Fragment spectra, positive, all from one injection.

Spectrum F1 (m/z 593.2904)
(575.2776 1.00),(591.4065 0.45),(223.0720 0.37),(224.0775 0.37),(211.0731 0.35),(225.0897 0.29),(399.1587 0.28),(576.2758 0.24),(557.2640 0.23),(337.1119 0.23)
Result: Tentative composition C29H46NaO11+. This ion alone may not settle the call. It comes off at 6.0 min.

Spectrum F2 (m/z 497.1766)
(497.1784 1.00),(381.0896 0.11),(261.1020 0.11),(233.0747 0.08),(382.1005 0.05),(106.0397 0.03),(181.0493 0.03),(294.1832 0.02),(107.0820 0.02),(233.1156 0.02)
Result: Tentative composition C25H30NaO9+. A better scan would help confirm this. It comes off at 5.9 min.

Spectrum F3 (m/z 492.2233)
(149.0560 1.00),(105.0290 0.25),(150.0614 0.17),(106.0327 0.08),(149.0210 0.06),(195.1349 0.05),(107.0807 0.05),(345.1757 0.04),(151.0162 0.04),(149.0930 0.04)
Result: Tentative composition C25H34NO9+. A better scan would help confirm this. Some main peaks are unassigned, so the spectrum may be mixed. It comes off at 5.9 min.

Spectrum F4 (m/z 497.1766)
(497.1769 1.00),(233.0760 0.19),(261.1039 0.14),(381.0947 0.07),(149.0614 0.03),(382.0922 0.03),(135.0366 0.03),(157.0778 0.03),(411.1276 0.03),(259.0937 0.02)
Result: Tentative composition C25H30NaO9+. A better scan would help confirm this. It comes off at 5.9 min.

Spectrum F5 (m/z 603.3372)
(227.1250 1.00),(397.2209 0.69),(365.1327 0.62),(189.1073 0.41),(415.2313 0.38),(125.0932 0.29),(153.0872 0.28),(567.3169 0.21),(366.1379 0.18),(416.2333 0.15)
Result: Tentative composition C30H51O12+. A better scan would help confirm this. Some main peaks are unassigned, so the spectrum may be mixed. It comes off at 6.1 min.

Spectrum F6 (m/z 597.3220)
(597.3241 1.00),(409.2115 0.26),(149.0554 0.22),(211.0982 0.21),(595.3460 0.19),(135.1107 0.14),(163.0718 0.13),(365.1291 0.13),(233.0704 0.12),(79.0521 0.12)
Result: Composition C29H50NaO11+; not identified further. A better scan would help confirm this. It comes off at 6.0 min.

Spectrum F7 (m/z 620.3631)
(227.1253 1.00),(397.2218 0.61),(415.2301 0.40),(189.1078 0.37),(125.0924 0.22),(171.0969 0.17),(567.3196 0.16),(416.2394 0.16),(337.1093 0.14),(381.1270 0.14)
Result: Tentative composition C30H54NO12+. A better scan would help confirm this. Some main peaks are unassigned, so the spectrum may be mixed. It comes off at 6.1 min.

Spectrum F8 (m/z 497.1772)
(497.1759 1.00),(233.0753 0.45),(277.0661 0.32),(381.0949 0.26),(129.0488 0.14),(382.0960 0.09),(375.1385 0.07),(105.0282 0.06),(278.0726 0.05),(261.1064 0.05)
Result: Tentative composition C25H30NaO9+. A better scan would help confirm this. It comes off at 6.0 min.

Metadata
Organism: Homo sapiens
Instrument: maXis
Study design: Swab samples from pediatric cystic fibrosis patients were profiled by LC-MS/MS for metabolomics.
Clinical group: pediatric cystic fibrosis
Method: maXis LC-MS/MS
Dataset: Pediatric CF samples
Repository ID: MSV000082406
